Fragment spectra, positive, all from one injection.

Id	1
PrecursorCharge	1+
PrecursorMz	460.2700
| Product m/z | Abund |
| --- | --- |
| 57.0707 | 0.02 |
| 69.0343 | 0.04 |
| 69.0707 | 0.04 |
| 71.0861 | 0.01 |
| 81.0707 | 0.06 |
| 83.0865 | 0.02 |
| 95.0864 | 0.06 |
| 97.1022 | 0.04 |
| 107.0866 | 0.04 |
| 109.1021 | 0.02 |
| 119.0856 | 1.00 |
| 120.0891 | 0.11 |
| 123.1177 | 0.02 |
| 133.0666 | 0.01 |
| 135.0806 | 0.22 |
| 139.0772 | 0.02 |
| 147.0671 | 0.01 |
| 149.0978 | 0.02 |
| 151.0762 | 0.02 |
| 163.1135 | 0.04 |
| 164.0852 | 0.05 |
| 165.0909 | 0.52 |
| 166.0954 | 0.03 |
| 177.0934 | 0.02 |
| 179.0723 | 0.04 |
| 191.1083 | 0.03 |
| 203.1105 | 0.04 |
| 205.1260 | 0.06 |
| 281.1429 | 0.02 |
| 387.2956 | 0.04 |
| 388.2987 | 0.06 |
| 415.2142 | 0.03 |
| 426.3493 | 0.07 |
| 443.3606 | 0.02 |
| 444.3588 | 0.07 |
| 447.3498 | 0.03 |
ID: Fragments with one fitting formula: 119.0856 C9H11+, 95.0864 C7H11+, 81.0707 C6H9+. Formula: undetermined. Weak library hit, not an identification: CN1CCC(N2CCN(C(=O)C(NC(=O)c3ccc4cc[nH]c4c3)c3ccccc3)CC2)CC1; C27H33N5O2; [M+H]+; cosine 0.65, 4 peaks. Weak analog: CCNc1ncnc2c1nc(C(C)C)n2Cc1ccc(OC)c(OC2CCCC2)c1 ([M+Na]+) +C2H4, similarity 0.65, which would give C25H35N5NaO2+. tR 5.8 min.

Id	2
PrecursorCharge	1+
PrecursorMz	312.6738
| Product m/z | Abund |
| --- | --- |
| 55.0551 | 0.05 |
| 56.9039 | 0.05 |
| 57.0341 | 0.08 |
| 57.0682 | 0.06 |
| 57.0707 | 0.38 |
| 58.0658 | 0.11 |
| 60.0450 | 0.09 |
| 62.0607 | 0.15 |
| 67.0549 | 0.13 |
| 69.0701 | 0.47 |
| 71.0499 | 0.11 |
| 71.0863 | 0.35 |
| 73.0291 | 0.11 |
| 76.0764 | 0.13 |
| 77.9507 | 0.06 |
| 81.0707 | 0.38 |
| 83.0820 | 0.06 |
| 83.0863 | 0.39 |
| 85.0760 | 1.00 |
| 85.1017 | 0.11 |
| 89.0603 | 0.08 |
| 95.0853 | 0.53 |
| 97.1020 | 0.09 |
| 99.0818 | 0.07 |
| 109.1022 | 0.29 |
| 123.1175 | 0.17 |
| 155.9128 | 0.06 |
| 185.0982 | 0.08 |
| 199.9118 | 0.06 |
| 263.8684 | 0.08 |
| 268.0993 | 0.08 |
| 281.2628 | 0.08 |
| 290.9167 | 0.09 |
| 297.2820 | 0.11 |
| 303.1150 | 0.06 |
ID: Fragments with one fitting formula: 97.1020 C7H13+, 95.0853 C7H11+, 89.0603 C4H9O2+, 85.1017 C6H13+, 85.0760 C4H9N2+, 83.0863 C6H11+, 81.0707 C6H9+, 76.0764 C3H10NO+, 73.0291 C3H5O2+, 71.0863 C5H11+, 71.0499 C4H7O+, 69.0701 C5H9+, 67.0549 C5H7+, 62.0607 C2H8NO+, 60.0450 C2H6NO+, 58.0658 C3H8N+, 57.0707 C4H9+, 57.0341 C3H5O+, 55.0551 C4H7+. Formula: undetermined. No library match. tR 5.7 min.

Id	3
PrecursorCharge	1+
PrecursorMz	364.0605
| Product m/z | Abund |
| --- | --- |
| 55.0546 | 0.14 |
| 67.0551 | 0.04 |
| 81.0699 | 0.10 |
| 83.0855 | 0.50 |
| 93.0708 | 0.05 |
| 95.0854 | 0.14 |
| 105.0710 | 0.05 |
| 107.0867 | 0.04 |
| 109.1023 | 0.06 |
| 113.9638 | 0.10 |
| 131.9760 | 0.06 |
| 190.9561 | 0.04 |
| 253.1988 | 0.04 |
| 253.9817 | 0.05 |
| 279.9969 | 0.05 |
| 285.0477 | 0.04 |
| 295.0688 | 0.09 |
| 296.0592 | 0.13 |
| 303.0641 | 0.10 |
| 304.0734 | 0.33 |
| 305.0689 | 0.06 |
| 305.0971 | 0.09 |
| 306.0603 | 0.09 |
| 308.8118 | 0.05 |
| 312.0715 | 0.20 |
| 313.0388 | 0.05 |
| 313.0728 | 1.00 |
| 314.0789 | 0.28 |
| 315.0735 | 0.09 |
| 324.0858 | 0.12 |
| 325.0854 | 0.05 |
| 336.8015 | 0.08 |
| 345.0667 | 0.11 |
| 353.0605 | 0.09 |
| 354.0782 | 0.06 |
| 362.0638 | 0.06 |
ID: Fragments with one fitting formula: 95.0854 C7H11+, 93.0708 C7H9+, 83.0855 C6H11+, 81.0699 C6H9+, 55.0546 C4H7+. Formula: undetermined. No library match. tR 7.9 min.

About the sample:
Organism: Mus musculus
MS platform: Q Exactive
Study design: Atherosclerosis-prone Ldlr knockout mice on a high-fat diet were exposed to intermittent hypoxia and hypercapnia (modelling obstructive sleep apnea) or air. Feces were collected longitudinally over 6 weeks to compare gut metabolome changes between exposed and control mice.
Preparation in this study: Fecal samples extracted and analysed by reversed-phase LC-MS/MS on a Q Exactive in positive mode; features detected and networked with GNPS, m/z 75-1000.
Time: age 12.5 weeks
Material: feces
Treatment: intermittent hypoxia and hypercapnia
Genotype: Ldlr knockout
Method: RPLC positive mode Q Exactive
Health: obstructive sleep apnea model
Medium: high-fat diet
Title: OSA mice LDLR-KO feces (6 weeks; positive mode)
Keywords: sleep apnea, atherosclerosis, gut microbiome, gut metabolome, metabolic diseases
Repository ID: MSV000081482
